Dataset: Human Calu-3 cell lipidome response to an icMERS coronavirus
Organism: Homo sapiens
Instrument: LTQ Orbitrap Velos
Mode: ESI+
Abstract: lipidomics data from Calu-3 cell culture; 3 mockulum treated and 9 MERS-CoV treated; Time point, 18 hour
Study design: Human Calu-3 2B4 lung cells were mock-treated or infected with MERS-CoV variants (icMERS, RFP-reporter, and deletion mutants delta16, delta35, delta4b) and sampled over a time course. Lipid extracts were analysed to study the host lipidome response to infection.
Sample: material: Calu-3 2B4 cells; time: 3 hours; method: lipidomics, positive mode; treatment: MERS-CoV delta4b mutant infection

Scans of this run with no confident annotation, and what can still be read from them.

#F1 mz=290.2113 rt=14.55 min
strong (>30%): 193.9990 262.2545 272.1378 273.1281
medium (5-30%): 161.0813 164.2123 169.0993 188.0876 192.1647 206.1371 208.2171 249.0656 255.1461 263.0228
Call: Ion formula probably C18H28NO2+. Some main peaks are unassigned, so the spectrum may be mixed.

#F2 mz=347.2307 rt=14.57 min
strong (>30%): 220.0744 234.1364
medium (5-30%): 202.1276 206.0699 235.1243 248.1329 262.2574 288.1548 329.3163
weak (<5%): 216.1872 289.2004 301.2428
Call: Ion formula probably C18H32N2NaO3+. This ion alone may not settle the call. Some main peaks are unassigned, so the spectrum may be mixed.

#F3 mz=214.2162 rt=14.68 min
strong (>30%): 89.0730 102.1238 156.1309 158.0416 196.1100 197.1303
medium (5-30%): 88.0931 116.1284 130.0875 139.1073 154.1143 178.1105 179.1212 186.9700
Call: Ion formula probably C13H28NO+. A better scan would help confirm this.

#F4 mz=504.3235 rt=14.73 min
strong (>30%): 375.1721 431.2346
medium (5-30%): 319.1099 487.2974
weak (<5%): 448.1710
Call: Losses from the precursor: NH3 to 487.2974. Main product ions: 487.2974 C29H44O4P+, 431.2346 C25H36O4P+, 375.1721 C21H28O4P+, 319.1099 C17H20O4P+. Ion formula probably C29H47NO4P+.
Ranked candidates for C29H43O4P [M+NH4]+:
  47% CC(C)(C)c1cc2c(c(C(C)(C)C)c1)OP(=O)(O)Oc1c(cc(C(C)(C)C)cc1C(C)(C)C)C2
  53% something else

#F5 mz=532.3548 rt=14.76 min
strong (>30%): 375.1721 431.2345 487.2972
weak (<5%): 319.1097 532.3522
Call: Losses from the precursor: C2H7N to 487.2972. Candidate ion formulas, none certain: C31H51NO4P+ (score 0.35, explains 96%).

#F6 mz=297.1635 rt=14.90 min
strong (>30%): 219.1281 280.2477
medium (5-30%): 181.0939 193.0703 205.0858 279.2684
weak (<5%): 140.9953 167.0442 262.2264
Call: Composition C23H21+; not identified further. A better scan would help confirm this. Some main peaks are unassigned, so the spectrum may be mixed.

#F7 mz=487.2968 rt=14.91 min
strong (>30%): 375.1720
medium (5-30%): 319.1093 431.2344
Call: Losses from the precursor: C4H8 to 431.2344. Main product ions: 431.2344 C25H36O4P+, 375.1720 C21H28O4P+, 319.1093 C17H20O4P+. [M+H]+ of C29H43O4P; best candidate, uncertain: CC(C)(C)c1cc2c(c(C(C)(C)C)c1)OP(=O)(O)Oc1c(cc(C(C)(C)C)cc1C(C)(C)C)C2.
Ranked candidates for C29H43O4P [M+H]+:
  53% CC(C)(C)c1cc2c(c(C(C)(C)C)c1)OP(=O)(O)Oc1c(cc(C(C)(C)C)cc1C(C)(C)C)C2
  4% CC(C)(C)c1ccc2c(C(C)(C)C)c1Cc1c(C(C)(C)C)ccc(c1C(C)(C)C)OP(=O)(O)O2
  4% COP1(=O)Oc2c(cc(C(C)(C)C)cc2C(C)(C)C)-c2cc(C(C)(C)C)cc(C(C)(C)C)c2O1
  4% CC(C)(C)c1cc2c(c(C(C)(C)C)c1)Cc1c(cc(C(C)(C)C)cc1C(C)(C)C)OP(=O)(O)O2
  35% something else

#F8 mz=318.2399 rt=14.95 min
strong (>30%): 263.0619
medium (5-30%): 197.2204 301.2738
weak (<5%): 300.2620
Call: Composition C18H33NNaO2+; not identified further. This ion alone may not settle the call.

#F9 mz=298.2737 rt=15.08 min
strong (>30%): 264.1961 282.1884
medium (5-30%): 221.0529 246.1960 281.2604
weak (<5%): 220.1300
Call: Ion formula probably C18H36NO2+. Some main peaks are unassigned, so the spectrum may be mixed.

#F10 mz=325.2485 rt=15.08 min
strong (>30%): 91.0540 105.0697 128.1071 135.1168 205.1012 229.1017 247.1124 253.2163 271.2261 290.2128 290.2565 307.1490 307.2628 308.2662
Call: Losses from the precursor: H2O + NH3 to 290.2128. Ion formula probably C18H33N2O3+. A better scan would help confirm this.

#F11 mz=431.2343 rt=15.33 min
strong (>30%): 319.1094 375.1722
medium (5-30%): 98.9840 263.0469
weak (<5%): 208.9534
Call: Losses from the precursor: C4H8 to 375.1722. Candidate ion formulas, none certain: C25H36O4P+ (score 0.37, explains 82%).

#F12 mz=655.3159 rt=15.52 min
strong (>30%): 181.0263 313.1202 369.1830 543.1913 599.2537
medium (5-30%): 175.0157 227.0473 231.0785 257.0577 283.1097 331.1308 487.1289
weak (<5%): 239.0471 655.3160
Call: Losses from the precursor: C4H8 to 599.2537. Candidate ion formulas, none certain: C33H53O9P2+ (score 0.27, explains 100%).

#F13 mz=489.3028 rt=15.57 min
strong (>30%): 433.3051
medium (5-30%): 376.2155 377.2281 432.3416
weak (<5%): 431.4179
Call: Ion formula probably C29H44O4P+. What was isolated is the M+2 isotope of that ion.

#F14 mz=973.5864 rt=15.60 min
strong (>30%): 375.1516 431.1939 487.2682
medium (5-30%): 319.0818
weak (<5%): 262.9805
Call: Ion formula probably C58H87O8P2+. A better scan would help confirm this.
Ranked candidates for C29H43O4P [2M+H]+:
  30% CC(C)(C)c1cc2c(c(C(C)(C)C)c1)OP(=O)(O)Oc1c(cc(C(C)(C)C)cc1C(C)(C)C)C2
  70% something else

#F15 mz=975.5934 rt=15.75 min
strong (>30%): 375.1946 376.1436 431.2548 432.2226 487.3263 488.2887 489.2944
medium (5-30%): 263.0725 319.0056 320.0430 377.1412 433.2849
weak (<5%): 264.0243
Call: Ion formula probably C58H87O8P2+. What was isolated is the M+2 isotope of that ion.

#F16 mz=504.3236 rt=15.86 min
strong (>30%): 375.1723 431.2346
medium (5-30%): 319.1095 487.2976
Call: Losses from the precursor: NH3 to 487.2976. Assigned ions: 487.2976 C29H44O4P+, 431.2346 C25H36O4P+, 375.1723 C21H28O4P+, 319.1095 C17H20O4P+. Ion formula probably C29H47NO4P+.
Ranked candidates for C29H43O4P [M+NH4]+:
  47% CC(C)(C)c1cc2c(c(C(C)(C)C)c1)OP(=O)(O)Oc1c(cc(C(C)(C)C)cc1C(C)(C)C)C2
  53% something else

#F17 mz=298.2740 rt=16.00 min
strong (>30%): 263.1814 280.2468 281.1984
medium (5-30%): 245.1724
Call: Ion formula probably C18H36NO2+. Some main peaks are unassigned, so the spectrum may be mixed.

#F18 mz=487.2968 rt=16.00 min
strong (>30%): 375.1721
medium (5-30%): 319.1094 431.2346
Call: Losses from the precursor: C4H8 to 431.2346. Main product ions: 431.2346 C25H36O4P+, 375.1721 C21H28O4P+, 319.1094 C17H20O4P+. [M+H]+ of C29H43O4P; best candidate, uncertain: CC(C)(C)c1cc2c(c(C(C)(C)C)c1)OP(=O)(O)Oc1c(cc(C(C)(C)C)cc1C(C)(C)C)C2. Class: Organic phosphoric acids and derivatives.
Ranked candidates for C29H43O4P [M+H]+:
  53% CC(C)(C)c1cc2c(c(C(C)(C)C)c1)OP(=O)(O)Oc1c(cc(C(C)(C)C)cc1C(C)(C)C)C2
  4% CC(C)(C)c1ccc2c(C(C)(C)C)c1Cc1c(C(C)(C)C)ccc(c1C(C)(C)C)OP(=O)(O)O2
  4% COP1(=O)Oc2c(cc(C(C)(C)C)cc2C(C)(C)C)-c2cc(C(C)(C)C)cc(C(C)(C)C)c2O1
  4% CC(C)(C)c1cc2c(c(C(C)(C)C)c1)Cc1c(cc(C(C)(C)C)cc1C(C)(C)C)OP(=O)(O)O2
  35% something else

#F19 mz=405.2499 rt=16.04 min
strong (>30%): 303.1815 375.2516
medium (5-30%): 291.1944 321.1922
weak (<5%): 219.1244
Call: Candidate ion formulas, none certain: C21H33N4O4+ (score 0.33, explains 100%).

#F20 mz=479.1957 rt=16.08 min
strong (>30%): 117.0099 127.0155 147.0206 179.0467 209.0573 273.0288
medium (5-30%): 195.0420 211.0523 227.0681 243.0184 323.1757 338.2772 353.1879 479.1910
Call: Main product ions: 273.0288 C7H15O7P2+, 243.0184 C6H13O6P2+, 209.0573 C7H14O5P+, 179.0467 C6H12O4P+, 147.0206 C5H8O3P+, 127.0155 C2H8O4P+. C21H37O8P2+; most likely C21H36O8P2 as [M+H]+. No structure assigned.
Ranked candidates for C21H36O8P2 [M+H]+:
  13% COP(=O)(OC)OCC1(CO)COP(Oc2ccc(C(C)(C)C)cc2C(C)(C)C)OC1 (in silico)
  87% something else

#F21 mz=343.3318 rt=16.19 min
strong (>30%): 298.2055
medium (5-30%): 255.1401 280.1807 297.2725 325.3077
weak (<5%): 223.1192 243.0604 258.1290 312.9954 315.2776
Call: Ion formula probably C20H43N2O2+. A better scan would help confirm this. Some main peaks are unassigned, so the spectrum may be mixed.

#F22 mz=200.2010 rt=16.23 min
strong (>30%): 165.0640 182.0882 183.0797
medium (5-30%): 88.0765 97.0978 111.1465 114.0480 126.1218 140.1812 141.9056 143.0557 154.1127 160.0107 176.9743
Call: Ion formula probably C12H26NO+. A better scan would help confirm this. Some main peaks are unassigned, so the spectrum may be mixed.

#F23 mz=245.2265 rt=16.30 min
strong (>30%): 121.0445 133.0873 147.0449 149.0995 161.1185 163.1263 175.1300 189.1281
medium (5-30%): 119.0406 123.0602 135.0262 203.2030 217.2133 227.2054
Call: Composition C18H29+; not identified further. A better scan would help confirm this. Some main peaks are unassigned, so the spectrum may be mixed.

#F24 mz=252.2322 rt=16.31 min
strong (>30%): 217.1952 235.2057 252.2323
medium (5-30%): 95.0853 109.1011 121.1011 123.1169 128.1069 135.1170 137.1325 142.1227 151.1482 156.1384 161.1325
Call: Losses from the precursor: NH3 to 235.2057, H2O + NH3 to 217.1952. Peaks explained: 235.2057 C16H27O+, 217.1952 C16H25+. C16H30NO+; most likely C16H29NO as [M+H]+. No structure assigned.

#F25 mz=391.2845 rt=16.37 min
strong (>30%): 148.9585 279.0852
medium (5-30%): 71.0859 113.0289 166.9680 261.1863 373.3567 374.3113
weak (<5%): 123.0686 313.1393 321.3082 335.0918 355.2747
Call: Ion formula probably C24H39O4+. Some main peaks are unassigned, so the spectrum may be mixed.

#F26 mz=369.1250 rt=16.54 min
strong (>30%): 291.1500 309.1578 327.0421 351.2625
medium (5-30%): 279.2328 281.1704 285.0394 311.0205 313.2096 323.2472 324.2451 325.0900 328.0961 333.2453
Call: Ion formula probably C21H22O4P+. A better scan would help confirm this.

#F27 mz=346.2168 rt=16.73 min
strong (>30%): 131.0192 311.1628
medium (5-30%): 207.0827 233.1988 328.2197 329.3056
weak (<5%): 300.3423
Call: Ion formula probably C24H28NO+. A better scan would help confirm this. Some main peaks are unassigned, so the spectrum may be mixed.

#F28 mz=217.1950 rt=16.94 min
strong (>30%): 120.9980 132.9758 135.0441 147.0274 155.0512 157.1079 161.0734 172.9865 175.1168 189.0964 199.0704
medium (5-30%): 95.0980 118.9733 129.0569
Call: Composition C16H25+; not identified further. A better scan would help confirm this. Some main peaks are unassigned, so the spectrum may be mixed.

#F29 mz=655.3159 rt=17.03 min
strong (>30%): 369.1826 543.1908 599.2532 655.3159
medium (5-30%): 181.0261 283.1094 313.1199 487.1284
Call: Losses from the precursor: C4H8 to 599.2532. Candidate ion formulas, none certain: C40H44N2NaO5+ (score 0.20, explains 100%).
